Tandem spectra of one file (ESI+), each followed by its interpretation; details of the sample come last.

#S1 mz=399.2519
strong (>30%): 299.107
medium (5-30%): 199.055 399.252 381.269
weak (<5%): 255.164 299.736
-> The ion is C18H40O7P+. This scan alone may not settle the call. Much of the strong signal is not assigned to this ion. Eluted at 13.5 min.

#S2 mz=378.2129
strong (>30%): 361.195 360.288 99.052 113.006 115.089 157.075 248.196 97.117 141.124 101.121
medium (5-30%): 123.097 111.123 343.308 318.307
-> Tentative composition C17H32NO8+. This scan alone may not settle the call. Eluted at 13.5 min.

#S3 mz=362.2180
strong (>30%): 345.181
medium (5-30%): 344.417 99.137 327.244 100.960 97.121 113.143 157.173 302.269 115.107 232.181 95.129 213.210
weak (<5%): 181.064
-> Tentative composition C17H32NO7+. This scan alone may not settle the call. Eluted at 13.5 min.

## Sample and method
Species: Homo sapiens
MS platform: LTQ Velos ETD
Preparation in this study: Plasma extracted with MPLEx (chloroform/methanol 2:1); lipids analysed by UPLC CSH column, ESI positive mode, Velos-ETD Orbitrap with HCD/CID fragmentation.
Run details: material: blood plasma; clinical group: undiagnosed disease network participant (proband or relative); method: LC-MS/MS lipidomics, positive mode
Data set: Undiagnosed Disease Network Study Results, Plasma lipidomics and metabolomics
